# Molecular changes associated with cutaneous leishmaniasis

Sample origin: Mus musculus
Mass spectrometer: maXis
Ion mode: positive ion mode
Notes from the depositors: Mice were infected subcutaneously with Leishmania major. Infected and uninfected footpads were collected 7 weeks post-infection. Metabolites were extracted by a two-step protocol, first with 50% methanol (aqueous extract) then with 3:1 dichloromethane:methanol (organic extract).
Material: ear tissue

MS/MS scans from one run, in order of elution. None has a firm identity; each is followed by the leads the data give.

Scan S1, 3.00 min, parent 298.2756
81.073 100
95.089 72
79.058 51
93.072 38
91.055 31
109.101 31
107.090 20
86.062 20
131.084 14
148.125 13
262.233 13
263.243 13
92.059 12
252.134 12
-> The ion is C18H36NO2+. Much of the strong signal is not assigned to this ion.

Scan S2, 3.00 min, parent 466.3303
294.318 100 C20H40N+
466.331 19 C23H49NO6P+ (precursor)
312.327 16 C20H42NO+
84.084 14
81.073 13
292.304 9
228.236 8
79.058 8
95.088 7
98.987 7
448.329 7
107.088 7
295.321 6
296.324 6
-> Tentatively the lipid LPE O-18:1 (C23H48NO6P, [M+H]+).

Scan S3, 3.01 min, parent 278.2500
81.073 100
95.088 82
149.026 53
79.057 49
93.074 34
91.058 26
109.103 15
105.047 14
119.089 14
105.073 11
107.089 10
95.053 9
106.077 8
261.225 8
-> The ion is C18H32NO+. A better scan would help confirm this. Much of the strong signal is not assigned to this ion.

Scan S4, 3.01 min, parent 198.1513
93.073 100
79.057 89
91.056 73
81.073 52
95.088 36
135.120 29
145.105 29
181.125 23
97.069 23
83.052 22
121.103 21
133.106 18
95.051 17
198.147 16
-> Losses from the precursor: NH3 to 181.125. By mass alone: 95.051 C6H7O+. No confident formula. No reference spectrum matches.

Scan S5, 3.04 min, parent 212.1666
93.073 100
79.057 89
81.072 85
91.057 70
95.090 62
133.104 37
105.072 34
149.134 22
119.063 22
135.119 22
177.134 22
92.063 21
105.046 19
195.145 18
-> Best ion formula, uncertain: C12H22NO2+. A better scan would help confirm this. Much of the strong signal is not assigned to this ion.

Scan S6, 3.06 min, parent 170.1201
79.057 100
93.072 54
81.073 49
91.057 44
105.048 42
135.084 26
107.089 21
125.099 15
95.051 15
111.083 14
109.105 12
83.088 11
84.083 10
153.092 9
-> Losses from the precursor: H2O + NH3 to 135.084, CH3NO to 125.099, C3H9NO2 to 79.057. No confident formula. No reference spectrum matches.

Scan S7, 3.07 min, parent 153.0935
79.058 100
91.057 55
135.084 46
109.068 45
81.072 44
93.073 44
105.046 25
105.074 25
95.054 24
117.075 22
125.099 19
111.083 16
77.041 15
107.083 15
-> Losses from the precursor: CO to 125.099, C2H2O to 111.083, C2H4O2 to 93.073. By mass alone: 81.072 C6H9+. No confident formula. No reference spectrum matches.

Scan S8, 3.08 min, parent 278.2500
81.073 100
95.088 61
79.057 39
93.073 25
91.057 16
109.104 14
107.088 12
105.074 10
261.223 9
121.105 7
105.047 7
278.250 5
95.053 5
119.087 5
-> The ion is C18H32NO+. Much of the strong signal is not assigned to this ion.

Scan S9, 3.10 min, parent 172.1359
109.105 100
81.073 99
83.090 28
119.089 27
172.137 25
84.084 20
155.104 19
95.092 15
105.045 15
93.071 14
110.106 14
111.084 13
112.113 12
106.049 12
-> Losses from the precursor: C3H9NO2 to 81.073. By mass alone: 112.113 C7H14N+. No confident formula. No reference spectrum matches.

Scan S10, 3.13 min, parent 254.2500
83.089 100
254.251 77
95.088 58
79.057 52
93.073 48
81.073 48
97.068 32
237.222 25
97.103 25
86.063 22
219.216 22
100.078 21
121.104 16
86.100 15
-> The ion is C16H32NO+. Much of the strong signal is not assigned to this ion.

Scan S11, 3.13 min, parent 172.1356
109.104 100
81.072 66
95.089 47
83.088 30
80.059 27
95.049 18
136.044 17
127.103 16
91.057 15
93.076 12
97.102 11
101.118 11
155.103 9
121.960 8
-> Losses from the precursor: C3H9NO2 to 81.072. By mass alone: 97.102 C7H13+. No confident formula. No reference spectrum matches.

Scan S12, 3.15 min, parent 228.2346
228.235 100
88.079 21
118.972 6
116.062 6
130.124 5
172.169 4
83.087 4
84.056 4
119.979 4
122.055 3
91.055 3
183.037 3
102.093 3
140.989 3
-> Best ion formula, uncertain: C14H30NO+. A better scan would help confirm this.

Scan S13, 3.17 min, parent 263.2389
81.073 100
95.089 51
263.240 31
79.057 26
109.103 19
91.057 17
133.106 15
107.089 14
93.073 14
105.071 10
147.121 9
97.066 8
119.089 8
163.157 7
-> The ion is C18H31O+. Much of the strong signal is not assigned to this ion.

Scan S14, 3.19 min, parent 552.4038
184.076 100 C12H10NO+
86.100 45
125.002 31
104.110 30
552.405 18 C28H59NO7P+ (precursor)
185.081 8
98.986 7
534.389 3
258.109 3
143.014 3
186.082 2
105.113 2
83.088 2
109.108 2
-> C28H59NO7P+; most likely C28H58NO7P as [M+H]+. No structure assigned. Likely class: Glycerophospholipids.

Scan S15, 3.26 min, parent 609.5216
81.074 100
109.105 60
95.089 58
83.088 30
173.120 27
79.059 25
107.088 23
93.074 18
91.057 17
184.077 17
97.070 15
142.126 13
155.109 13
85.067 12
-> By mass alone: 155.109 C9H15O2+. No confident formula. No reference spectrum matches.

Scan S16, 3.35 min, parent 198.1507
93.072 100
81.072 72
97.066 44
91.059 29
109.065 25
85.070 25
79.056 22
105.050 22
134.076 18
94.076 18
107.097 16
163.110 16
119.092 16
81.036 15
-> By mass alone: 97.066 C6H9O+, 79.056 C6H7+. No confident formula. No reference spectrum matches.

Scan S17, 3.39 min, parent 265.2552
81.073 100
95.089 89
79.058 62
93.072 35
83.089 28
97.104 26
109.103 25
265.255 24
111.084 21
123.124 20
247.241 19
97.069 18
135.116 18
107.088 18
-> The ion is C18H33O+. Much of the strong signal is not assigned to this ion.

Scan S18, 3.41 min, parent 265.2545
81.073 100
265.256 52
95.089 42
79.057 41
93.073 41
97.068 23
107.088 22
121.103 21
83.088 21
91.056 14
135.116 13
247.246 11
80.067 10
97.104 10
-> The ion is C18H33O+. Much of the strong signal is not assigned to this ion.

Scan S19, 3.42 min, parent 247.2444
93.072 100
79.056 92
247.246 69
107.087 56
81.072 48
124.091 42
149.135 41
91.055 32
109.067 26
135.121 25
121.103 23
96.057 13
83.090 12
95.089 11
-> By mass alone: 121.103 C9H13+. No confident formula. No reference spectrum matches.

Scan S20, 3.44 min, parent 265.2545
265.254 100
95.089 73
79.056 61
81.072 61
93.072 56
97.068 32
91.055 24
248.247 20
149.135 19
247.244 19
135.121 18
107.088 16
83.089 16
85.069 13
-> The ion is C18H33O+. Much of the strong signal is not assigned to this ion.

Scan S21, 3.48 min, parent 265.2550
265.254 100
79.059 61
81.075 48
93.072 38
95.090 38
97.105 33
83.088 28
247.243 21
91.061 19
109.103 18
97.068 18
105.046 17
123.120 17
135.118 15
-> The ion is C18H33O+. Much of the strong signal is not assigned to this ion.

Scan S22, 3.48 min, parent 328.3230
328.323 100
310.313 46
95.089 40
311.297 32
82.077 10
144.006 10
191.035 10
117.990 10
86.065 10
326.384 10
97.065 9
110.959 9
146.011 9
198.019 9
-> Best ion formula, uncertain: C20H42NO2+.

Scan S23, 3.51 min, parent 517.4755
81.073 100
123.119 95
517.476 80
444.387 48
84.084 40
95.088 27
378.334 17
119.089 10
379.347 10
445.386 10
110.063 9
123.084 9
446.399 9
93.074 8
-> Best ion formula, uncertain: C33H61N2O2+. Much of the strong signal is not assigned to this ion.

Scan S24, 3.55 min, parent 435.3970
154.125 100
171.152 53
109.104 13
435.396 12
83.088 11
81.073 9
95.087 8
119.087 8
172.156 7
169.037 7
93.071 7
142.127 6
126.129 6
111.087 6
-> The ion is C27H51N2O2+. A better scan would help confirm this. Much of the strong signal is not assigned to this ion.

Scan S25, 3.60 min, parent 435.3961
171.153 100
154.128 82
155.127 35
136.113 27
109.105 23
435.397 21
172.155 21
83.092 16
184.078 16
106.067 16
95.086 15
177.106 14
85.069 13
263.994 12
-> The ion is C27H51N2O2+. A better scan would help confirm this. Much of the strong signal is not assigned to this ion.

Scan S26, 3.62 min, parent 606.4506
184.076 100 C12H10NO+
86.099 48
125.002 41
104.110 37
606.452 7 C32H65NO7P+ (precursor)
143.014 3
185.078 3
95.088 2
98.989 2
155.014 2
105.113 2
199.045 2
354.259 2
425.329 2
-> Probably LPC 24:1, C32H64NO7P, as [M+H]+.

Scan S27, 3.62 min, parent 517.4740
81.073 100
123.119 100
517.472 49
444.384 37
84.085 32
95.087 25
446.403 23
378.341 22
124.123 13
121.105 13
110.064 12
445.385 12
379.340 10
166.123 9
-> Best ion formula, uncertain: C33H61N2O2+. Much of the strong signal is not assigned to this ion.

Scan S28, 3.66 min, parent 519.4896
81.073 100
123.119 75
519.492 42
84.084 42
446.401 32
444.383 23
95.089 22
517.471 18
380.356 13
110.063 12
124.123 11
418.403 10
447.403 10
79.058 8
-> Best ion formula, uncertain: C33H63N2O2+. Much of the strong signal is not assigned to this ion.

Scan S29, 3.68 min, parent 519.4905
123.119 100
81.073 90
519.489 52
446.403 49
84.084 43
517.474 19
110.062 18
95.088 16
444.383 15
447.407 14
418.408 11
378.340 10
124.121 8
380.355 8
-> Best ion formula, uncertain: C33H63N2O2+. Much of the strong signal is not assigned to this ion.
